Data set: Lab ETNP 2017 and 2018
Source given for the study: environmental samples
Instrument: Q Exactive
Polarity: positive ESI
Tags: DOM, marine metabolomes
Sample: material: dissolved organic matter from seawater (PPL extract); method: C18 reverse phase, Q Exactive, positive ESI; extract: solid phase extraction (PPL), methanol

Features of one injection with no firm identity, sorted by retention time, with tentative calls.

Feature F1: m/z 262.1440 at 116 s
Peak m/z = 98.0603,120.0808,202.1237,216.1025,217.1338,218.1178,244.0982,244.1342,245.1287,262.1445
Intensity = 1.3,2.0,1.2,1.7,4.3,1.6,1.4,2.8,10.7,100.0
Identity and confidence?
Ion formula probably C15H20NO3+.

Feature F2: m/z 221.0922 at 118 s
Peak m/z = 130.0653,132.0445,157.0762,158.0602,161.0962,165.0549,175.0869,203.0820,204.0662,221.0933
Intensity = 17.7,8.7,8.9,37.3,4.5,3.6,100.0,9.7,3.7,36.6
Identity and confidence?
[M+H]+ of C11H12N2O3; best candidate, uncertain: Oxindolylalanine, NC(CC1C(=O)Nc2ccccc21)C(=O)O. Class: Indoles and derivatives. Estimated probability 0.64.
Assigned peaks: 130.0653 C9H8N+ loss of C2H5NO3; 132.0445 C8H6NO+ loss of C3H7NO2; 157.0762 C10H9N2+ loss of CH2O2 + H2O; 158.0602 C10H8NO+ loss of CH5NO2; 175.0869 C10H11N2O+ loss of CH2O2; 203.0820 C11H11N2O2+ loss of H2O; 221.0933 C11H13N2O3+ precursor
Candidates for C11H12N2O3 [M+H]+, with the chance of each: Oxindolylalanine, NC(CC1C(=O)Nc2ccccc21)C(=O)O: 0.64; O=C(O)C1CC2c3ccccc3NOC2N1: 0.04; 2-(3-amino-2-oxo-3,4-dihydro-1H-quinolin-4-yl)acetic acid, NC1C(=O)Nc2ccccc2C1CC(=O)O: 0.04; O=C(O)C1CC2(O)c3ccccc3NC2N1: 0.03; something else: 0.25

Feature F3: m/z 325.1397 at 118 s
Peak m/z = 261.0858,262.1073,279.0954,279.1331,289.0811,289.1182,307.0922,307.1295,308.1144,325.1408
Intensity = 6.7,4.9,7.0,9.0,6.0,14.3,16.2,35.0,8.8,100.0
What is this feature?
C15H21N2O6+; most likely C15H20N2O6 as [M+H]+. No structure assigned. Estimated probability 0.73.
Assigned peaks: 262.1073 C14H16NO4+ loss of CH5NO2; 289.1182 C15H17N2O4+ loss of 2 H2O; 307.1295 C15H19N2O5+ loss of H2O; 325.1408 C15H21N2O6+ precursor

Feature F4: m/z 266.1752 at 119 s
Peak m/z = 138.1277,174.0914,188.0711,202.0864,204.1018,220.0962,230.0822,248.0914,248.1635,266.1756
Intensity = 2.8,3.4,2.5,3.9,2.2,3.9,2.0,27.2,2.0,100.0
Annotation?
The ion is C15H24NO3+.

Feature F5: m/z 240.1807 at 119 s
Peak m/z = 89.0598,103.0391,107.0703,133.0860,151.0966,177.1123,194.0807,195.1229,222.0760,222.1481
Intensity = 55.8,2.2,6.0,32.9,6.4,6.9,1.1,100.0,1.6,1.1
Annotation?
Likely 3,6,9,12-Tetraoxatetradecan-1-ol, CCOCCOCCOCCOCCO (C10H22O5, [M+NH4]+). Class: Organooxygen compounds. Estimated probability 0.73.
Assigned peaks: 89.0598 C4H9O2+; 107.0703 C4H11O3+ from *OCCOCCO; 151.0966 C6H15O4+ from *OCCOCCOCCO; 177.1123 C8H17O4+ loss of C2H9NO; 195.1229 C8H19O5+ loss of C2H7N
Candidates for C10H22O5 [M+NH4]+, with the chance of each: 3,6,9,12-Tetraoxatetradecan-1-ol, CCOCCOCCOCCOCCO: 0.73; something else: 0.27

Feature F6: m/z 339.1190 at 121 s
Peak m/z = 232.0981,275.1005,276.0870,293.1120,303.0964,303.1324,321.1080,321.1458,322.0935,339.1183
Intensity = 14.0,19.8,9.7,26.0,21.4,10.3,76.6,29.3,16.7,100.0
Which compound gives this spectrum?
C15H19N2O7+; most likely C15H18N2O7 as [M+H]+. No structure assigned. Estimated probability 0.86.
Assigned peaks: 232.0981 C13H14NO3+; 275.1005 C11H17NO7+•; 276.0870 C14H14NO5+ loss of CH5NO2; 321.1080 C15H17N2O6+ loss of H2O; 339.1183 C15H19N2O7+ precursor

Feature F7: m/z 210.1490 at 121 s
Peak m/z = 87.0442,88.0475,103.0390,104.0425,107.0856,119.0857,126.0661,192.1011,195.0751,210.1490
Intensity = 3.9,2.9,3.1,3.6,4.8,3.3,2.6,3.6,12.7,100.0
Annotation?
Ion formula probably C12H20NO2+.

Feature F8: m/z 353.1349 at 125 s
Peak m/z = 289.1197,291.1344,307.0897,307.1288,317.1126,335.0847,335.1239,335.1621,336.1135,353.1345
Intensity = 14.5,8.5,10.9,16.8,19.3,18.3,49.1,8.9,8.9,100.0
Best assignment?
Ion formula probably C16H21N2O7+. Estimated probability 0.75.
Assigned peaks: 291.1344 C15H19N2O4+ loss of CH2O3; 307.1288 C15H19N2O5+ loss of CH2O2; 317.1126 C16H17N2O5+ loss of 2 H2O; 335.1239 C16H19N2O6+ loss of H2O; 353.1345 C16H21N2O7+ precursor

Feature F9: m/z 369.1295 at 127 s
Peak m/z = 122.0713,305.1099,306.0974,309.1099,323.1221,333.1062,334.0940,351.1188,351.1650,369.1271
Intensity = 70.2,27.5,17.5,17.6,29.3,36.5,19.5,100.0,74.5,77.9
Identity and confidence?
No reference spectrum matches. Formula: undetermined. Losses from the precursor: H2O to 351.1188. Fragments with one fitting formula: 122.0713 C6H8N3+.

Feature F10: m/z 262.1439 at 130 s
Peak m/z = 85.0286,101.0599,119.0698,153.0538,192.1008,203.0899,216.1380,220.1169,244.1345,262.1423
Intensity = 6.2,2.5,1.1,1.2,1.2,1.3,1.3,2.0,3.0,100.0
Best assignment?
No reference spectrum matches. Formula: undetermined. Losses from the precursor: H2O to 244.1345, CH2O2 to 216.1380. Fragments with one fitting formula: 101.0599 C5H9O2+, 85.0286 C4H5O2+.

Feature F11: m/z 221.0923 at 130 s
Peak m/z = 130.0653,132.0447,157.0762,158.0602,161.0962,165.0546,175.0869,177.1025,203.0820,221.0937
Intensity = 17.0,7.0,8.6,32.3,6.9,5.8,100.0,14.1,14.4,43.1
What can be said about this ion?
[M+H]+ of C11H12N2O3; best candidate, uncertain: Oxindolylalanine, NC(CC1C(=O)Nc2ccccc21)C(=O)O. Estimated probability 0.62.
Assigned peaks: 130.0653 C9H8N+ loss of C2H5NO3; 132.0447 C8H6NO+ loss of C3H7NO2; 157.0762 C10H9N2+ loss of CH2O2 + H2O; 158.0602 C10H8NO+ loss of CH5NO2; 165.0546 C9H9O3+ loss of C2H4N2; 175.0869 C10H11N2O+ loss of CH2O2; 177.1025 C10H13N2O+ loss of CO2; 203.0820 C11H11N2O2+ loss of H2O; 221.0937 C11H13N2O3+ precursor
Candidates for C11H12N2O3 [M+H]+, with the chance of each: Oxindolylalanine, NC(CC1C(=O)Nc2ccccc21)C(=O)O: 0.62; O=C(O)C1CC2c3ccccc3NOC2N1: 0.04; 2-(3-amino-2-oxo-3,4-dihydro-1H-quinolin-4-yl)acetic acid, NC1C(=O)Nc2ccccc2C1CC(=O)O: 0.04; O=C(O)C1CC2(O)c3ccccc3NC2N1: 0.03; something else: 0.27

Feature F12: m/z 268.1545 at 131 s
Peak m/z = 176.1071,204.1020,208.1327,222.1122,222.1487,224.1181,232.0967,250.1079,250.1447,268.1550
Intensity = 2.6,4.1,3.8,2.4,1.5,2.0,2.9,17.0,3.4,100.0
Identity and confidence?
The ion is C14H22NO4+.

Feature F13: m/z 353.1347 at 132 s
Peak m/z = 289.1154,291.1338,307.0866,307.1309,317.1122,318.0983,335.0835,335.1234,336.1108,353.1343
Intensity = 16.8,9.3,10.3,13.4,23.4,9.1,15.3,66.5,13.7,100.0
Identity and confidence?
Ion formula probably C16H21N2O7+. Estimated probability 0.75.
Assigned peaks: 289.1154 C12H19NO7+•; 291.1338 C15H19N2O4+ loss of CH2O3; 318.0983 C16H16NO6+ loss of H2O + NH3; 335.1234 C16H19N2O6+ loss of H2O; 353.1343 C16H21N2O7+ precursor

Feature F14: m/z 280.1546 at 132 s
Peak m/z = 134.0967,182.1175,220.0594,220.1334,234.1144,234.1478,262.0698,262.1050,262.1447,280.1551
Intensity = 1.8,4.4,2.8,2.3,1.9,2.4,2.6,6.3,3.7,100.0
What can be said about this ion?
The ion is C15H22NO4+.

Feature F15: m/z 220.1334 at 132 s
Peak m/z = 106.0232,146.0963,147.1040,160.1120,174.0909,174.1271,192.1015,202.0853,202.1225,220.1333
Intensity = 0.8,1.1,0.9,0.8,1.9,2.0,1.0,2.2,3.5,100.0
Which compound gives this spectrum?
C13H18NO2+; most likely C13H17NO2 as [M+H]+. No structure assigned. Estimated probability 0.77.
Assigned peaks: 146.0963 C10H12N+ loss of C3H6O2; 147.1040 C10H13N+•; 160.1120 C11H14N+ loss of C2H4O2; 174.0909 C11H12NO+ loss of C2H6O; 174.1271 C12H16N+ loss of CH2O2; 192.1015 C11H14NO2+ loss of C2H4; 202.1225 C13H16NO+ loss of H2O; 220.1333 C13H18NO2+ precursor

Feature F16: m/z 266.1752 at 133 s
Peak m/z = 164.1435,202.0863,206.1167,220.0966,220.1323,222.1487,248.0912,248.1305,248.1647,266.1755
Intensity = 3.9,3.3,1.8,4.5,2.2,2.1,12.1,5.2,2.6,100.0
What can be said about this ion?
Ion formula probably C15H24NO3+.

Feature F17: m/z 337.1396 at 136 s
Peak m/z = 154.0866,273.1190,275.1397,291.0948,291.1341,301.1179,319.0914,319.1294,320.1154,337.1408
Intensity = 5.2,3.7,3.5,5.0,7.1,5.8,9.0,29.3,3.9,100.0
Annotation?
Ion formula probably C16H21N2O6+. Estimated probability 0.85.
Assigned peaks: 154.0866 C8H12NO2+; 275.1397 C15H19N2O3+ loss of CH2O3; 291.1341 C15H19N2O4+ loss of CH2O2; 301.1179 C16H17N2O4+ loss of 2 H2O; 319.1294 C16H19N2O5+ loss of H2O; 337.1408 C16H21N2O6+ precursor

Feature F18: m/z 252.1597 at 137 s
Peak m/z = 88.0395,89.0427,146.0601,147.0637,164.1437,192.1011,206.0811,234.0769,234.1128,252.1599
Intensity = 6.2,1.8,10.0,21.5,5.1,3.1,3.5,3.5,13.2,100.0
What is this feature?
Ion formula probably C14H22NO3+. Another ion of the same compound would help confirm this.

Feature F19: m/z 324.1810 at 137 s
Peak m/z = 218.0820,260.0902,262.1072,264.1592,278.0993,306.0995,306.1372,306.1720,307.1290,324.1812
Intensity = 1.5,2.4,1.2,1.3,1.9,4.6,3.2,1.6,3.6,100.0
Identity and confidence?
Ion formula probably C17H26NO5+. A better scan would help confirm this.

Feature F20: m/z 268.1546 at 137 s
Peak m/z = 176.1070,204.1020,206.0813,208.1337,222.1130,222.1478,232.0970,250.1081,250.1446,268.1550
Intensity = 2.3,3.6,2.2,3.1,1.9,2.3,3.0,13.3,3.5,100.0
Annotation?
The ion is C14H22NO4+.

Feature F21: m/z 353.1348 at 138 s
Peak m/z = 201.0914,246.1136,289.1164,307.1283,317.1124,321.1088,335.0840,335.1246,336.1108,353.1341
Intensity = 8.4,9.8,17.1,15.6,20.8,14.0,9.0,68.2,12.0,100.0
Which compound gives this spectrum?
Ion formula probably C16H21N2O7+. Estimated probability 0.85.
Assigned peaks: 201.0914 C13H13O2+; 246.1136 C14H16NO3+; 289.1164 C12H19NO7+•; 307.1283 C15H19N2O5+ loss of CH2O2; 321.1088 C15H17N2O6+ loss of CH4O; 335.1246 C16H19N2O6+ loss of H2O; 353.1341 C16H21N2O7+ precursor

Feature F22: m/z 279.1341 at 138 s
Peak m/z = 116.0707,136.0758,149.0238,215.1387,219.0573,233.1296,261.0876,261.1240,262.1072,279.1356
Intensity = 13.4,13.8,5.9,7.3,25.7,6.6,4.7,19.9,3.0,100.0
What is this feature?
The ion is C14H19N2O4+. A better scan would help confirm this. Estimated probability 0.93.
Assigned peaks: 116.0707 C5H10NO2+; 136.0758 C8H10NO+; 149.0238 C8H5O3+; 233.1296 C13H17N2O2+ loss of CH2O2; 261.1240 C14H17N2O3+ loss of H2O; 262.1072 C14H16NO4+ loss of NH3; 279.1356 C14H19N2O4+ precursor

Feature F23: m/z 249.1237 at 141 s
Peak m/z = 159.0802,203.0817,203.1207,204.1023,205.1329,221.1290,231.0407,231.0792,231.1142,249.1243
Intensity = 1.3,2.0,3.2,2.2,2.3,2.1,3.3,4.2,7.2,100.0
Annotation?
Ion formula probably C13H17N2O3+. Estimated probability 0.85.
Assigned peaks: 159.0802 C11H11O+ loss of C2H6N2O2; 203.0817 C11H11N2O2+ loss of C2H6O; 204.1023 C12H14NO2+ loss of CH3NO; 205.1329 C12H17N2O+ loss of CO2; 221.1290 C12H17N2O2+ loss of CO; 249.1243 C13H17N2O3+ precursor

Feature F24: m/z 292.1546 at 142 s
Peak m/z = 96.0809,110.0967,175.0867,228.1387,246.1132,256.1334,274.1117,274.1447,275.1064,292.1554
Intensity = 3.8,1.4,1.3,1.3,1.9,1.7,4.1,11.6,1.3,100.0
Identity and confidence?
C16H22NO4+; most likely C16H21NO4 as [M+H]+. No structure assigned. Estimated probability 0.89.
Assigned peaks: 96.0809 C6H10N+; 110.0967 C7H12N+; 228.1387 C15H18NO+ loss of CH2O2 + H2O; 246.1132 C14H16NO3+ loss of C2H6O; 256.1334 C16H18NO2+ loss of 2 H2O; 274.1447 C16H20NO3+ loss of H2O; 292.1554 C16H22NO4+ precursor

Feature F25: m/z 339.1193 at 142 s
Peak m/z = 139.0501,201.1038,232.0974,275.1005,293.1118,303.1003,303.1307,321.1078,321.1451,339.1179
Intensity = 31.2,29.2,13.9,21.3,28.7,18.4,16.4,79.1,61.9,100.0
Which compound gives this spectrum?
The ion is C15H19N2O7+.

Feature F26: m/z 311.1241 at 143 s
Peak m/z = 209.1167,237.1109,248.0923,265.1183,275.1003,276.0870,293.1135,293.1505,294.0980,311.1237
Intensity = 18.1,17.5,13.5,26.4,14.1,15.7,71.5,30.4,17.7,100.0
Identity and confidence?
C14H19N2O6+; most likely C14H18N2O6 as [M+H]+. No structure assigned. Estimated probability 0.84.
Assigned peaks: 209.1167 C12H17O3+; 248.0923 C13H14NO4+ loss of CH5NO2; 265.1183 C13H17N2O4+ loss of CH2O2; 276.0870 C14H14NO5+ loss of H2O + NH3; 293.1135 C14H17N2O5+ loss of H2O; 294.0980 C14H16NO6+ loss of NH3; 311.1237 C14H19N2O6+ precursor

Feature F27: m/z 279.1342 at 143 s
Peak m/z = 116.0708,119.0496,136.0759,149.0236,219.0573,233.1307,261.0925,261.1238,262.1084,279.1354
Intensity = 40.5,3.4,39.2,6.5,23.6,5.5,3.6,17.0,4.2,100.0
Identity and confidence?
[M+H]+ of C14H18N2O4; a weak lead is tyrosyl-proline, NC(Cc1ccc(O)cc1)C(=O)N1CCCC1C(=O)O or something close to it. Class: Carboxylic acids and derivatives. Estimated probability 0.62.
Assigned peaks: 116.0708 C5H10NO2+; 119.0496 C8H7O+; 136.0759 C8H10NO+; 149.0236 C8H5O3+; 261.1238 C14H17N2O3+ loss of H2O; 262.1084 C14H16NO4+ loss of NH3; 279.1354 C14H19N2O4+ precursor
Candidates for C14H18N2O4 [M+H]+, with the chance of each: tyrosyl-proline, NC(Cc1ccc(O)cc1)C(=O)N1CCCC1C(=O)O: 0.11; something else: 0.89

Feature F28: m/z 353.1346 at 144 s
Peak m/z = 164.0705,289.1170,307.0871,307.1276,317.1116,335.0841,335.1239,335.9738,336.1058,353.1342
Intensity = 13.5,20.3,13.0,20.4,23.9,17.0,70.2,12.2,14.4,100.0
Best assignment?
Ion formula probably C16H21N2O7+. Estimated probability 0.60.
Assigned peaks: 164.0705 C9H10NO2+; 335.1239 C16H19N2O6+ loss of H2O; 353.1342 C16H21N2O7+ precursor

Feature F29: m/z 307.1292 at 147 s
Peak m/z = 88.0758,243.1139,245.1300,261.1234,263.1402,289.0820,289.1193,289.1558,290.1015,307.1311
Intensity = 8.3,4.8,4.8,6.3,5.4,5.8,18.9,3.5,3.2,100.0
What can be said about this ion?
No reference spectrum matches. Ranked ion formulas (unconfirmed): C15H19N2O5+ 0.95. The first would be C15H18N2O5 as [M+H]+. Under C15H19N2O5+: fragments: 289.1193 C15H17N2O4+, 263.1402 C14H19N2O3+, 261.1234 C14H17N2O3+, 243.1139 C14H15N2O2+, 88.0758 C4H10NO+. Losses from the precursor: H2O to 289.1193, CO2 to 263.1402, CH2O2 to 261.1234, CH2O2 + H2O to 243.1139.

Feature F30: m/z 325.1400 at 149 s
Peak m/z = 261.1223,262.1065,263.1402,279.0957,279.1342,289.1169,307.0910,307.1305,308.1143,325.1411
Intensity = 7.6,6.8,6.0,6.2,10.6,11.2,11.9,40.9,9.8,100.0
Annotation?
C15H21N2O6+; most likely C15H20N2O6 as [M+H]+. No structure assigned.
